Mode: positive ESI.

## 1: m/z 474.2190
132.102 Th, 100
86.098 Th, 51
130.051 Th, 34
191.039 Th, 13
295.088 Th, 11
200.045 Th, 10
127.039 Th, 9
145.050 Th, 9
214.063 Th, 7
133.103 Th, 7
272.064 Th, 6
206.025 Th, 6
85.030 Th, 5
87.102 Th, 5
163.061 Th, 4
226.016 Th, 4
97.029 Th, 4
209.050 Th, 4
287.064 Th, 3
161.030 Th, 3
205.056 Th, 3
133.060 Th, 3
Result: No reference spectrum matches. No confident formula. Fragments with one fitting formula: 130.051 C5H8NO3+, 127.039 C6H7O3+. tR 24 s.

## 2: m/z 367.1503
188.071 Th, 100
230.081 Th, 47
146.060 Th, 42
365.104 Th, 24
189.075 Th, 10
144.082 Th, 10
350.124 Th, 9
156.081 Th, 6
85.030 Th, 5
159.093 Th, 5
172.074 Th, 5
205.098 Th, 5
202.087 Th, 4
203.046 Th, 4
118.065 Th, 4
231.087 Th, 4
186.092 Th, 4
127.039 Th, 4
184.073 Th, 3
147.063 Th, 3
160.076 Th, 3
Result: Tentatively 1-beta-D-Glucopyranosyl-L-tryptophan, NC(Cc1cn(C2OC(CO)C(O)C(O)C2O)c2ccccc12)C(=O)O or a related isomer (C17H22N2O7, [M+H]+). tR 35 s.
Chance of each structure for C17H22N2O7 [M+H]+: Tryptophan 2-C-mannoside, NC(Cc1c(C2OC(CO)C(O)C(O)C2O)[nH]c2ccccc12)C(=O)O, p=29%; 1-beta-D-Glucopyranosyl-L-tryptophan, NC(Cc1cn(C2OC(CO)C(O)C(O)C2O)c2ccccc12)C(=O)O, p=9%; NC(Cc1c[nH]c2ccccc12)C(=O)OC1C(O)OC(CO)C(O)C1O, p=4%; other, p=58%
Assigned peaks: 146.060 = C9H8NO+; 156.081 = C11H10N+; 159.093 = C10H11N2+; 188.071 = C11H10NO2+ (C6H13NO5 lost); 205.098 = C11H13N2O2+ (C6H10O5 lost); 350.124 = C17H20NO7+ (NH3 lost)

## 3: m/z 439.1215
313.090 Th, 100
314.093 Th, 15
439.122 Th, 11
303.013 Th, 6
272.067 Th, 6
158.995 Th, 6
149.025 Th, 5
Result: Best ion formula, uncertain: C18H24NaO11+. tR 42 s.
Chance of each structure for C18H24O11 [M+Na]+: Cc1occc(=O)c1OC1OC(COC(=O)CC(C)CC(=O)O)C(O)C(O)C1O (in silico), p=11%; Cc1c(OC2OC(COC(=O)CC(C)(O)CC(=O)O)CC(O)C2O)occc1=O, p=7%; other, p=82%
Assigned peaks: 149.025 = C8H5O3+; 313.090 = C12H18NaO8+ (C6H6O3 lost); 439.122 = precursor

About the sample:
Source given for the study: food metagenome
MS platform: maXis
Extract: ethanol-water (19:1)
Setting: solid material, frozen
Method: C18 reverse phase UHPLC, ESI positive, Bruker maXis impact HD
Food category: food_source_plant
Material: Jams_preserves_marmalades_dietetic_all_flavors_sweetened_with_artificial_sweetener
Study: GFOP - Food - Beverage - Data set 1
